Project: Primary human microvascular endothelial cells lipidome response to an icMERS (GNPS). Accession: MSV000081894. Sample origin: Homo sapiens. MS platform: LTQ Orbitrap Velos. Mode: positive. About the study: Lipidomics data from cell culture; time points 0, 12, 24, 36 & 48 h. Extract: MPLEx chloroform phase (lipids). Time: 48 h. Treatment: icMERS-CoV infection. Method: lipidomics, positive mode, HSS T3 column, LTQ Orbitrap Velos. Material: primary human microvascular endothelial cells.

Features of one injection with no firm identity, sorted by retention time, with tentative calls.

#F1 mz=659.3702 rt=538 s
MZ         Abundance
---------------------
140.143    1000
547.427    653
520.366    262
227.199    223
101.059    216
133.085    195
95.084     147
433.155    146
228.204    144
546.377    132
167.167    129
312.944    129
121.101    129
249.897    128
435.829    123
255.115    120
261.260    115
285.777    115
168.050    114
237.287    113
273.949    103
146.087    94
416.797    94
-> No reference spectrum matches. No formula scored well. Small ions: 140.143 C9H18N+, 121.101 C9H13+, 95.084 C7H11+.

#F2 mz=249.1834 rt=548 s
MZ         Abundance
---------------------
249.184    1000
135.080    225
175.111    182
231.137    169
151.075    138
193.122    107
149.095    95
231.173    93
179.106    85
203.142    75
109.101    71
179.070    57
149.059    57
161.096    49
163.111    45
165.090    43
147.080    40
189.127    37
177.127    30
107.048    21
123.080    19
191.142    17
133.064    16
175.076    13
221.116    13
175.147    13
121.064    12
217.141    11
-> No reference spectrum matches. No formula scored well. Small ions: 109.101 C8H13+.

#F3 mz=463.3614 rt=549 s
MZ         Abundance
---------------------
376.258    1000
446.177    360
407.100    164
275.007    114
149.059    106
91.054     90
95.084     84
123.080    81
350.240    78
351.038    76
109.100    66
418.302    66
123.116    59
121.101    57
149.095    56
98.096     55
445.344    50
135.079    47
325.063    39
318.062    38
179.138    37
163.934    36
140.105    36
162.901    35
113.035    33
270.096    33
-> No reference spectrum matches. No formula scored well. Small ions: 123.116 C9H15+, 121.101 C9H13+, 109.100 C8H13+, 98.096 C6H12N+, 95.084 C7H11+, 91.054 C7H7+.

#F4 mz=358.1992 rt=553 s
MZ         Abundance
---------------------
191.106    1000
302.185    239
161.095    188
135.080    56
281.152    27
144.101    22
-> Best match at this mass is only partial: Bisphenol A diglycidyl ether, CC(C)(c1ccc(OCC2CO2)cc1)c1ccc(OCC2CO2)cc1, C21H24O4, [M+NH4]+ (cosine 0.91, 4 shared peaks). No formula scored well.

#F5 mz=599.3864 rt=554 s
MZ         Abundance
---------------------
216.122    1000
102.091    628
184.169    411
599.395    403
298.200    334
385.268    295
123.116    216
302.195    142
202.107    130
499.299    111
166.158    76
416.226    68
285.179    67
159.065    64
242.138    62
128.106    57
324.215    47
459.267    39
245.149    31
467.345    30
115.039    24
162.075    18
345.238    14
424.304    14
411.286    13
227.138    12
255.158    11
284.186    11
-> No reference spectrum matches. No formula scored well. Small ions: 166.158 C11H20N+, 123.116 C9H15+.

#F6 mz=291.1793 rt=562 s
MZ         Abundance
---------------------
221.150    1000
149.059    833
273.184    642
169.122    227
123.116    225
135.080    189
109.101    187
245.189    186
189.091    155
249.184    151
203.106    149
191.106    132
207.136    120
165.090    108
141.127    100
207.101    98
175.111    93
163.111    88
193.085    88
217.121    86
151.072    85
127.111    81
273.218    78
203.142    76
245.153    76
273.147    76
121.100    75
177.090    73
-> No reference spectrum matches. No formula scored well. Small ions: 163.111 C11H15O+, 123.116 C9H15+, 109.101 C8H13+.

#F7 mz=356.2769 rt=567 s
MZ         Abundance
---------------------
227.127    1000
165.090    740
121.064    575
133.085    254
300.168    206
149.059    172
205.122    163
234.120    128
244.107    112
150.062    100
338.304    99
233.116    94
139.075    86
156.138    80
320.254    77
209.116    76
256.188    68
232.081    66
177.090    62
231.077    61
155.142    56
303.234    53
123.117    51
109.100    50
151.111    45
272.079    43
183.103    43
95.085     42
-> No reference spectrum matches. No formula scored well. Small ions: 156.138 C9H18NO+, 123.117 C9H15+, 109.100 C8H13+.

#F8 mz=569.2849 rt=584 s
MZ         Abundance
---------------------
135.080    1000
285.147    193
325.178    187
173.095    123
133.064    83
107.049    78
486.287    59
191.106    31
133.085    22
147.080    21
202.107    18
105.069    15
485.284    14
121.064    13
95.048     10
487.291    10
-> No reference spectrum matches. No formula scored well.

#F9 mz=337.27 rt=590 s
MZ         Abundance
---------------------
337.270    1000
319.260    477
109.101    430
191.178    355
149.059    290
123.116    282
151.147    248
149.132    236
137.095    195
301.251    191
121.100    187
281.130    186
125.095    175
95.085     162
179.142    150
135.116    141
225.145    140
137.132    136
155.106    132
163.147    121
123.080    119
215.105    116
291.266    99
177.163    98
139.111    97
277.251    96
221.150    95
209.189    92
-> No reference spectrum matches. No formula scored well. Small ions: 137.132 C10H17+, 135.116 C10H15+, 123.116 C9H15+, 121.100 C9H13+, 109.101 C8H13+, 95.085 C7H11+.

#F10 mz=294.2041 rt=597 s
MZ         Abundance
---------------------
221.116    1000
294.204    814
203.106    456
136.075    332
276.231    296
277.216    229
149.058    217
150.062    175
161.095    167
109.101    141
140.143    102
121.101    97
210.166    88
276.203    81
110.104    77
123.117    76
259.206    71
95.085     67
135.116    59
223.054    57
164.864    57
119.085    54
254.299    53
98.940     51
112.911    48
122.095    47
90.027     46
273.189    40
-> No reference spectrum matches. No formula scored well. Small ions: 140.143 C9H18N+, 135.116 C10H15+, 123.117 C9H15+, 121.101 C9H13+, 109.101 C8H13+, 95.085 C7H11+.

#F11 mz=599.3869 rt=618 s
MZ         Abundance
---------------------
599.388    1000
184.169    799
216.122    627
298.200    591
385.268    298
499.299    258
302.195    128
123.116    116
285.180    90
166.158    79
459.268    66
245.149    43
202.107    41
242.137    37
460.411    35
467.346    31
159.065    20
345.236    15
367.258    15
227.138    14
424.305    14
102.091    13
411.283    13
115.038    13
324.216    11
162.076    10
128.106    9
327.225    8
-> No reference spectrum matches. No formula scored well. Small ions: 166.158 C11H20N+, 123.116 C9H15+.

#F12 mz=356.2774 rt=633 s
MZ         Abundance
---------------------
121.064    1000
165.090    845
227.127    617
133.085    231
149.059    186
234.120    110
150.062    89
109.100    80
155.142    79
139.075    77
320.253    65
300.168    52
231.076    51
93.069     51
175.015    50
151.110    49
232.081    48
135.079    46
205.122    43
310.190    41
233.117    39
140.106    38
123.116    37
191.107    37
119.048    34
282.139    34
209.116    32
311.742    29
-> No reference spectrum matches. No formula scored well. Small ions: 109.100 C8H13+, 93.069 C7H9+.

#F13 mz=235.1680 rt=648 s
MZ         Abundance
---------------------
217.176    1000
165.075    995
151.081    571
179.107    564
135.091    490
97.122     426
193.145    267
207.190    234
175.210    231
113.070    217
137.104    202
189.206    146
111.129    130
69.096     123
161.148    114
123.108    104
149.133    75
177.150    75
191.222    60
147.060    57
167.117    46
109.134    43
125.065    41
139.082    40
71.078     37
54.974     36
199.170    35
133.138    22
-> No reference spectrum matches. No formula scored well.

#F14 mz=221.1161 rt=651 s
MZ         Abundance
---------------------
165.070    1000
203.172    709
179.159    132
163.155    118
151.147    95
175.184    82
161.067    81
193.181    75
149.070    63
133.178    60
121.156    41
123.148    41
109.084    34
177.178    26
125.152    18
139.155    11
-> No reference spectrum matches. No formula scored well.

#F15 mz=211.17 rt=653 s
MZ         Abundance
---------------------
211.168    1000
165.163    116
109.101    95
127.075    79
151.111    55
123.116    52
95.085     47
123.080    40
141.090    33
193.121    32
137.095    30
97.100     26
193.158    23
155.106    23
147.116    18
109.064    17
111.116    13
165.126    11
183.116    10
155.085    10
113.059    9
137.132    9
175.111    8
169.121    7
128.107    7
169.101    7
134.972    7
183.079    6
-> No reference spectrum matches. No formula scored well. Small ions: 165.163 C12H21+, 137.132 C10H17+, 123.116 C9H15+, 111.116 C8H15+, 109.101 C8H13+, 97.100 C7H13+, 95.085 C7H11+.

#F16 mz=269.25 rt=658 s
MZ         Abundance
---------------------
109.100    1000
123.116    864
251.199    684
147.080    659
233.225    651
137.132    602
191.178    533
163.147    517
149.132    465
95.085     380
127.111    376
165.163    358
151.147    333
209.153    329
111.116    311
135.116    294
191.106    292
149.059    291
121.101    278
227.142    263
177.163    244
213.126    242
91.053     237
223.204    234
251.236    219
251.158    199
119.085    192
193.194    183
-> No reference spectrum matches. No formula scored well.

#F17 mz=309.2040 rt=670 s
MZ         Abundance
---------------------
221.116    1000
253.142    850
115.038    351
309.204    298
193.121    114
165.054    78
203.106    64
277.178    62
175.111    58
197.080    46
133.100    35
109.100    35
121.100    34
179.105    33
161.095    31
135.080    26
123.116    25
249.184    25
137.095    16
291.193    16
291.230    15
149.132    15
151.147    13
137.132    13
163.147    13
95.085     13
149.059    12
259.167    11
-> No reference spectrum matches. No formula scored well. Small ions: 115.038 C5H7O3+.

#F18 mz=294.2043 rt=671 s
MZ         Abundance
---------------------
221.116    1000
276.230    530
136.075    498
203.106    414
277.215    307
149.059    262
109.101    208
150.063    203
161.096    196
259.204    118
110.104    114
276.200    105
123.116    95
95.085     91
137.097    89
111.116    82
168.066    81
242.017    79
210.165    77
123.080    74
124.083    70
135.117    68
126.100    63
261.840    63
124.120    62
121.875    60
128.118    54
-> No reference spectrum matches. No formula scored well. Small ions: 136.075 C8H10NO+, 135.117 C10H15+, 123.116 C9H15+, 111.116 C8H15+, 109.101 C8H13+, 95.085 C7H11+. Commonly read as 136.075 (tyrosine immonium), though other structures fit.

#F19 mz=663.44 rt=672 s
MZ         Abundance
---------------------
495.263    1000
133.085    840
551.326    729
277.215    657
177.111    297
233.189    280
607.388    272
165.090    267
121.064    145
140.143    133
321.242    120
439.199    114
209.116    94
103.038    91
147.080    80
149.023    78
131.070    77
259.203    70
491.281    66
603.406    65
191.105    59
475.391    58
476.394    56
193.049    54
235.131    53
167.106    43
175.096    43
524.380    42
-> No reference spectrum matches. No formula scored well. Small ions: 140.143 C9H18N+, 103.038 C4H7O3+.
